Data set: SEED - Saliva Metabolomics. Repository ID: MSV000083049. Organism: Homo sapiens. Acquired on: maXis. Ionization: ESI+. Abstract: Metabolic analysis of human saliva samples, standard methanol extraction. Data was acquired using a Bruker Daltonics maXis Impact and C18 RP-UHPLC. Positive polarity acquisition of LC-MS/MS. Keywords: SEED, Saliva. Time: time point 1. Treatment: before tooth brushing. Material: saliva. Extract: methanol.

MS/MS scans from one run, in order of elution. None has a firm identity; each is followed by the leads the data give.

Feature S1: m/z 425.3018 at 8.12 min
Big peaks: 98.9854 [H4O4P+],155.0109 [C3H8O5P+]
Mid-size peaks: 184.0768,324.3250,423.3403
Small peaks: 85.1023 [C6H13+],97.1013 [C7H13+],156.0140,173.0255,280.2975,363.3037 [C20H44O3P+ (loss of CH2O3)],374.2649
ID: C21H46O6P+; most likely C21H45O6P as [M+H]+. No structure assigned.
Chance of each structure for C21H45O6P [M+H]+: 2,3-dihydroxypropyl octadecyl hydrogen phosphate, CCCCCCCCCCCCCCCCCCOP(=O)(O)OCC(O)CO: 28% | 2,3-dihydroxypropyl 16-methylheptadecyl hydrogen phosphate, CC(C)CCCCCCCCCCCCCCCOP(=O)(O)OCC(O)CO: 15% | (2-ethoxy-1-hexadecoxypropyl) dihydrogen phosphate, CCCCCCCCCCCCCCCCOC(OP(=O)(O)O)C(C)OCC: 8% | other: 49%

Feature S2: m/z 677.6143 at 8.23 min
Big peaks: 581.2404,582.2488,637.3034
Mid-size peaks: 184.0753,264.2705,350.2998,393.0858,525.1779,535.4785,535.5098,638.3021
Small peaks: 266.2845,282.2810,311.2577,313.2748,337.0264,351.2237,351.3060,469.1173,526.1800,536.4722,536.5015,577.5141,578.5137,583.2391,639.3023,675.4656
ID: Composition C40H82N2NaO4+; not identified further. This ion alone may not settle the call. Some main peaks are unassigned, so the spectrum may be mixed.

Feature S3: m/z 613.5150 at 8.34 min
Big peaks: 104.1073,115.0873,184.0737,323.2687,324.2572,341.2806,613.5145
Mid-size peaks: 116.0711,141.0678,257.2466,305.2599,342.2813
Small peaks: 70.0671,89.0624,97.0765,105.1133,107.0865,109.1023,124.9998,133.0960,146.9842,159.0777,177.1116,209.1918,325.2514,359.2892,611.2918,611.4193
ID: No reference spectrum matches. No formula scored well. Low-mass fragments fit 116.0711 C5H10NO2+, 115.0873 C5H11N2O+, 109.1023 C8H13+, 107.0865 C8H11+, 104.1073 C5H14NO+, 97.0765 C5H9N2+. Often a marker: 104.1073 (choline); isomers are possible.

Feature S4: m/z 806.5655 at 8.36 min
Big peaks: 146.9822 [C2H5NaO4P+],184.0737,623.5005,624.5041,747.4929 [C41H73NaO8P+ (loss of C3H9N)],806.5658 [C44H82NNaO8P+ (precursor)]
Mid-size peaks: 601.5186,602.5222,748.4965
Small peaks: 86.0971 [C5H12N+],185.0770,620.4710,621.4850,625.5082,749.4987,804.5475
ID: Ion formula probably C44H82NNaO8P+. Likely class: Glycerophospholipids.

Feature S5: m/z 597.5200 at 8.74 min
Big peaks: 115.0871 [C5H11N2O+],337.2852 [C20H37N2O2+],355.2954 [C20H39N2O3+],597.5195 [C35H69N2O5+ (precursor)]
Mid-size peaks: 70.0662 [C4H8N+],116.0719 [C5H10NO2+],319.2745 [C20H35N2O+],338.2743,356.2966,357.3098,373.3072 [C20H41N2O4+]
Small peaks: 116.0898,133.0982 [C5H13N2O2+],141.0665,159.0775 [C6H11N2O3+],205.1958,223.2062 [C15H27O+],320.2776,339.2735,374.3086,579.5085 [C35H67N2O4+ (loss of H2O)]
ID: C35H69N2O5+; most likely C35H68N2O5 as [M+H]+. No structure assigned. Likely class: Carboxylic acids and derivatives.
Chance of each structure for C35H68N2O5 [M+H]+: CCCCCCCCCCCCC(CC(=O)NC(CCCN)C(=O)O)OC(=O)CCCCCCCCCCCC(C)C (in silico): 7% | CC(C)CCCCCCCCCCCC(=O)OC(CCCCCCCCCC(C)C)CC(=O)NC(CCCN)C(=O)O (in silico): 5% | other: 88%

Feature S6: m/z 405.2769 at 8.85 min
Big peaks: 98.9842 [H4O4P+],155.0102 [C3H8O5P+]
Mid-size peaks: 137.0011 [C3H6O4P+],184.0756
Small peaks: 69.0719,135.1170,151.1503,156.0146,376.3544
ID: Ion formula probably C21H42O5P+.
Chance of each structure for C21H41O5P [M+H]+: 1-o-(9z-octadecenyl)-glycero-2,3-cyclic-phosphate, CCCCCCCCC=CCCCCCCCCOCC1COP(=O)(O)O1: 18% | other: 82%

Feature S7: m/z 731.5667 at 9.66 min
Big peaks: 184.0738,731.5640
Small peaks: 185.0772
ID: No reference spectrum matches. Tentative formulas, best first: C40H80N2O7P+ (score 0.19, explains 100%).

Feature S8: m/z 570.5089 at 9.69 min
Big peaks: 262.2531 [C18H32N+],280.2645 [C18H34NO+],298.2742 [C18H36NO2+],552.4976 [C34H66NO4+ (loss of H2O)],553.5024
Mid-size peaks: 133.1007 [C10H13+],245.2268 [C18H29+],263.2558,281.2706,534.4871 [C34H64NO3+ (loss of 2 H2O)],535.4854
Small peaks: 95.0857 [C7H11+],107.0858 [C8H11+],111.1188,246.2323,250.2541 [C17H32N+],264.2676,272.2576 [C16H34NO2+],282.2800 [C18H36NO+],299.2763,316.2849 [C18H38NO3+],317.2902,554.5029,567.3978,567.9003,568.4277,568.4677,570.5065 [C34H68NO5+ (precursor)]
ID: C34H68NO5+; most likely C34H67NO5 as [M+H]+. No structure assigned.

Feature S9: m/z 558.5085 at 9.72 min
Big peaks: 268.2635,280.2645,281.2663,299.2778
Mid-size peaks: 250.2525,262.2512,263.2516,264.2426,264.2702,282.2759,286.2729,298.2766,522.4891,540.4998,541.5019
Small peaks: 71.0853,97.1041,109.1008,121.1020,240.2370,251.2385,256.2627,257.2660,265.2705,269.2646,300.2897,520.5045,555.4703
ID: Composition C33H68NO5+; not identified further.

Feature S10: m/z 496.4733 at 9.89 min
Big peaks: 250.2533 [C17H32N+]
Mid-size peaks: 236.2381 [C16H30N+],251.2588,268.2608
Small peaks: 82.0670,93.0706 [C7H9+],109.0998,121.1022,137.0558,187.0393,197.0766,264.2697 [C18H34N+],269.2673,429.3348,437.2404,453.3376,478.4636 [C31H60NO2+ (loss of H2O)],496.4771 [C31H62NO3+ (precursor)]
ID: Tentatively the lipid Cer 31:1;O2 (C31H61NO3, [M+H]+).

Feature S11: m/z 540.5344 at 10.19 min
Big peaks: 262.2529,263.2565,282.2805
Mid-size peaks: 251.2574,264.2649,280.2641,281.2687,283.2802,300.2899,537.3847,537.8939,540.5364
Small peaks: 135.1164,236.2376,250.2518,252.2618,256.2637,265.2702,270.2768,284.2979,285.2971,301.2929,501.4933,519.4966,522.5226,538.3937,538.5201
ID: Ion formula probably C34H70NO3+.

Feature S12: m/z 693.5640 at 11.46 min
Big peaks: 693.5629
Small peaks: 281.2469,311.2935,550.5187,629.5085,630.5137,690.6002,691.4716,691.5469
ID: Likely inorganic or metal-containing ion.

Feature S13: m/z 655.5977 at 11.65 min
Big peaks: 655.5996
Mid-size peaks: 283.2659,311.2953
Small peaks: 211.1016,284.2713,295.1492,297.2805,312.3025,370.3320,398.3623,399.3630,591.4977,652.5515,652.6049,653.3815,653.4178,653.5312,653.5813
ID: [M+H]+ of C39H78N2O5; a weak lead is CCCCCCCCCCCCCCCC(=O)N(CCO)CC(O)CN(CCO)C(=O)CCCCCCCCCCCCCCC or something close to it.

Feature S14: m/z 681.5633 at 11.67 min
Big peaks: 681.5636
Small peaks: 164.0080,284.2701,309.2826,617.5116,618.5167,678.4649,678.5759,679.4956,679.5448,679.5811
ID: Likely inorganic or metal-containing ion.

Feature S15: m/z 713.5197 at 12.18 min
Big peaks: 164.0085 [C2H8NNaO4P+],184.0734,306.2786,572.5004 [C35H67NNaO3+ (loss of C2H8NO4P)],573.5044,574.5181 [C35H69NNaO3+ (loss of C2H6NO4P)],670.4779 [C35H70NNaO7P+ (loss of C2H5N)],671.4813,672.4943 [C35H72NNaO7P+ (loss of C2H3N)],713.5189 [C37H75N2NaO7P+ (precursor)]
Mid-size peaks: 120.9669,348.2881 [C20H39NNaO2+],404.2542 [C18H40NNaO5P+],447.2954 [C20H45N2NaO5P+],547.4723,569.4555,575.5204,590.5103 [C35H69NNaO4+ (loss of C2H6NO3P)],591.5164,592.5272 [C35H71NNaO4+ (loss of C2H4NO3P)],673.4988,710.4724
Small peaks: 145.9985 [C2H6NNaO3P+],307.2803,548.4766,570.4579,593.5303,711.4756
ID: Ion formula probably C37H75N2NaO7P+.
